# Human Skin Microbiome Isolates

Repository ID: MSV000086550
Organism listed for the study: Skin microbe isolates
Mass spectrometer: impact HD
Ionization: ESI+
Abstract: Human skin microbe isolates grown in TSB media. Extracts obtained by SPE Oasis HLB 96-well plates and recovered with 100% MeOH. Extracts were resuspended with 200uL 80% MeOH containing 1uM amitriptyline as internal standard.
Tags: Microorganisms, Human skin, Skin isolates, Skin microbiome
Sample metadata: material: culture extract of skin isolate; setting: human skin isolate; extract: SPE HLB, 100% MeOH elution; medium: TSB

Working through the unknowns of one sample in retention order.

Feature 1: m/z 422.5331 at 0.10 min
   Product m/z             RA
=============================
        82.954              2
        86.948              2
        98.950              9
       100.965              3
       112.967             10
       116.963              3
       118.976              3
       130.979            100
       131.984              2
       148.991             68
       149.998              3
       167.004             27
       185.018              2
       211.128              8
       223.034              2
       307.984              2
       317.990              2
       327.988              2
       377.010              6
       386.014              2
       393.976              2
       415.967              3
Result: Reads as inorganic or metal-containing ion. (p = 0.80)

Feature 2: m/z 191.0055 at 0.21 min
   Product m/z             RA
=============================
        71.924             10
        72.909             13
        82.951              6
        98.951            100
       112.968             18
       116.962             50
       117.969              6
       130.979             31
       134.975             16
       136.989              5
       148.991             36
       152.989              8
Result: Reads as inorganic or metal-containing ion. (p = 0.80)

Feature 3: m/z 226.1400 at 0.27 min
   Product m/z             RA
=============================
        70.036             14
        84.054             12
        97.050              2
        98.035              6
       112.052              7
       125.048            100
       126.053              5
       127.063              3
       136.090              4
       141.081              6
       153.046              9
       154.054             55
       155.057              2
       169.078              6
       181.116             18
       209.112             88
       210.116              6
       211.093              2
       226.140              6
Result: Mass differences fit NH3 to 209.112. No formula scored well. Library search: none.

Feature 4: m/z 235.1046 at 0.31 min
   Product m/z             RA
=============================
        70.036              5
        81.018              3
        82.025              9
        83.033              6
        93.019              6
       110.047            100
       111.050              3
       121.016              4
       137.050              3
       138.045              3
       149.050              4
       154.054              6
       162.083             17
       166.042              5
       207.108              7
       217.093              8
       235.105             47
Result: Candidate ion formulas, none certain: C7H15N4O5+ (37% of fragment height). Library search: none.

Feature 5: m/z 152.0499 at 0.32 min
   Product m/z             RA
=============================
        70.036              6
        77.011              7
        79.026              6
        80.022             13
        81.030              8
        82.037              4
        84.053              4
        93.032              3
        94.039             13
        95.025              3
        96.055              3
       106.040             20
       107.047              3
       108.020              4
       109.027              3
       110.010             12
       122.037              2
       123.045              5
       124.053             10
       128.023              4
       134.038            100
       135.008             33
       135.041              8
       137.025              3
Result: Mass differences fit H2O to 134.038. No formula scored well. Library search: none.

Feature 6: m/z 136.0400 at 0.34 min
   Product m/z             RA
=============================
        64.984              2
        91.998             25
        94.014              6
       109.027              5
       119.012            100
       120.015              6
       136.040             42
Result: Candidate ion formulas, none certain: C7H6NO2+ (0% of fragment height). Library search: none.

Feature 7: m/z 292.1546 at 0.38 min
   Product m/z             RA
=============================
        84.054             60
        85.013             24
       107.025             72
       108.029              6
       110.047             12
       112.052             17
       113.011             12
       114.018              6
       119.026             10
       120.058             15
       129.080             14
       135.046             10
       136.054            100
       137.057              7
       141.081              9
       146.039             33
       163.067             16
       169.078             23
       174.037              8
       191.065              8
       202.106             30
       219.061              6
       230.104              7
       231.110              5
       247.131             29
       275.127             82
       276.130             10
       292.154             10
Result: Mass differences fit NH3 to 275.127. Fragments with one fitting formula: 114.018 C4H4NO3+. No formula scored well. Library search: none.

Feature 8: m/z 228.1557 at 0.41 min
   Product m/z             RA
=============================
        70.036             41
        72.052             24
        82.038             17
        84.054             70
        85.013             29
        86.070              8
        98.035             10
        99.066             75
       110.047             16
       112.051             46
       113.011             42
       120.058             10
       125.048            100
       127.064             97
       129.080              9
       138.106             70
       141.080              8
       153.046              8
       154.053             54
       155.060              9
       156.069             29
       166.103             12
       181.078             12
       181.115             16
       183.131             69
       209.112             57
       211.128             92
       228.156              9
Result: Mass differences fit NH3 to 211.128. Fragments with one fitting formula: 99.066 C3H7N4+. No formula scored well. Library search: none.

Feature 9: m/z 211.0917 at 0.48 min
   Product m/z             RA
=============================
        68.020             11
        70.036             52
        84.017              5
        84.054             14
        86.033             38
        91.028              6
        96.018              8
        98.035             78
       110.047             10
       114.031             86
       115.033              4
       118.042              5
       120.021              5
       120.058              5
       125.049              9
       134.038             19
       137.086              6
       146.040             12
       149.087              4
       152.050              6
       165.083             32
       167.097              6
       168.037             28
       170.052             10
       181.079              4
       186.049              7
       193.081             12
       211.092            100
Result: Mass differences fit H2O to 193.081. Fragments with one fitting formula: 98.035 C3H4N3O+. No formula scored well. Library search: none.

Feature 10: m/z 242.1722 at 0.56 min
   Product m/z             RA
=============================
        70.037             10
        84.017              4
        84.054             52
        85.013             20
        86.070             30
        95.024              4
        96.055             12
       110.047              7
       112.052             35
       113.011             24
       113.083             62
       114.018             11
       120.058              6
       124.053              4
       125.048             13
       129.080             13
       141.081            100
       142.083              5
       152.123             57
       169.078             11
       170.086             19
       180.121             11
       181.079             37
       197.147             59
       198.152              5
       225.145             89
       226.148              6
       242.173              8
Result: Mass differences fit NH3 to 225.145. No formula scored well. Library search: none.

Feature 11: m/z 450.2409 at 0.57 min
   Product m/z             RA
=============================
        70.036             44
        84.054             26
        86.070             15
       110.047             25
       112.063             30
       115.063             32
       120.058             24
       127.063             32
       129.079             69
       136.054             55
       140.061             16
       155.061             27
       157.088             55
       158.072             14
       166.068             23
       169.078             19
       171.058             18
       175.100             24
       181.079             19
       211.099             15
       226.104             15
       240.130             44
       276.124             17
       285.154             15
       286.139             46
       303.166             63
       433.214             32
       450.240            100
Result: Mass differences fit NH3 to 433.214. No formula scored well. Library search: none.

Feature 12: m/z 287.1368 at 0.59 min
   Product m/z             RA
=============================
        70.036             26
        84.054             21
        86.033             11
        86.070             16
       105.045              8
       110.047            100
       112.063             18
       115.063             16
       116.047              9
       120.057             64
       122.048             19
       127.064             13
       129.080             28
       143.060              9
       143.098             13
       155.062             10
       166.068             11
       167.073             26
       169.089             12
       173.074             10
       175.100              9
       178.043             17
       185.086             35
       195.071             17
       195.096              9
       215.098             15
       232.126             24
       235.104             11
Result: Fragments with one fitting formula: 105.045 C6H5N2+. No formula scored well. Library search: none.

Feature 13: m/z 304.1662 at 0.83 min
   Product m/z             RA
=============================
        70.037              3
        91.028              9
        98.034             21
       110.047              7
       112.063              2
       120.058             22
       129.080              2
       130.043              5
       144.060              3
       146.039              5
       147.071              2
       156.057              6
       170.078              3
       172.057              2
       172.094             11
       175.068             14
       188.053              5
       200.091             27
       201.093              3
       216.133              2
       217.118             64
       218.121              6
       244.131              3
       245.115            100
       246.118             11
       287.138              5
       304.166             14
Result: Likely magnesium adduct ion: MgC14H29O3Cl+. (p = 0.91)

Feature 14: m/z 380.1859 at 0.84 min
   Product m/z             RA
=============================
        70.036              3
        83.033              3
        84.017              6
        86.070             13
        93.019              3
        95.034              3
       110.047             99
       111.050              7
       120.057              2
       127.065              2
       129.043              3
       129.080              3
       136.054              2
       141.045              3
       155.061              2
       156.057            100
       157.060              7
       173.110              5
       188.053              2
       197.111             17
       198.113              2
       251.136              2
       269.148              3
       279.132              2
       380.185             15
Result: Candidate ion formulas, none certain: C15H30N3O6S+ (56% of fragment height). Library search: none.

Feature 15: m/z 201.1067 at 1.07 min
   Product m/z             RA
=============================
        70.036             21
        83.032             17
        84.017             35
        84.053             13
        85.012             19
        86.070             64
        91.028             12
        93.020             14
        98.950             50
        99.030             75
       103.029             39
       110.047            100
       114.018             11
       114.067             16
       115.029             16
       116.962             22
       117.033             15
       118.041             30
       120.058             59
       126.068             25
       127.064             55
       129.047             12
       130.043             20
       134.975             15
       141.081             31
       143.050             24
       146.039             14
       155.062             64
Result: No formula scored well. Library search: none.

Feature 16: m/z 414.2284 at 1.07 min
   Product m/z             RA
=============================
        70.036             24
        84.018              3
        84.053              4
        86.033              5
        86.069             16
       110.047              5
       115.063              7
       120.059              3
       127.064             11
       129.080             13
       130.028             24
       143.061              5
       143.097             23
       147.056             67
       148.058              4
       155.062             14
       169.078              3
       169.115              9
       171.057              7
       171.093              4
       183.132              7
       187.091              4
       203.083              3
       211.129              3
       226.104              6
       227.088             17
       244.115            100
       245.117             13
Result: Likely magnesium adduct ion: MgC18H36N3O4S+. (p = 0.63)

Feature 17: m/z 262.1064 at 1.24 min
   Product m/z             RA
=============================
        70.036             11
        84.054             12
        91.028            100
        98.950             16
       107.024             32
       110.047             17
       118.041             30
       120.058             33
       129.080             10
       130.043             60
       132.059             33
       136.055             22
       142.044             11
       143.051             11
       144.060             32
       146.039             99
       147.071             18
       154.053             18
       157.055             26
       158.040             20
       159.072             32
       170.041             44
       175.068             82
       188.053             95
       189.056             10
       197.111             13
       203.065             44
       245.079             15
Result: Mass differences fit NH3 to 245.079. No formula scored well. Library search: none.

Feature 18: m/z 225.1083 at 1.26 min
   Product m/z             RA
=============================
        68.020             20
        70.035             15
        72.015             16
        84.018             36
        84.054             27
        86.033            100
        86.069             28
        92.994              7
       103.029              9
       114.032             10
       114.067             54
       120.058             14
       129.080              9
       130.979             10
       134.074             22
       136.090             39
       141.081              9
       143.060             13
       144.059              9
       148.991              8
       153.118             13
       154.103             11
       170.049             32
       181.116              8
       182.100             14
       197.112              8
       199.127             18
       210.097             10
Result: No formula scored well. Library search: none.

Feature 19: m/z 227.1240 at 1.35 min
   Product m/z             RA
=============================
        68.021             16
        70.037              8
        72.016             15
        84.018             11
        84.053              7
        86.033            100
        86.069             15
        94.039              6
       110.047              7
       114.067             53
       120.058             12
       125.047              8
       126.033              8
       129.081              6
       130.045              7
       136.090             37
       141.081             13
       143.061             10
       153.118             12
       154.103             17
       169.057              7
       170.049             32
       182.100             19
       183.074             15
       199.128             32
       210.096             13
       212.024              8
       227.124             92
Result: Possibly a dimer of the ion at 114.067. Mass differences fit NH3 to 210.096, CO to 199.128. No formula scored well. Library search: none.
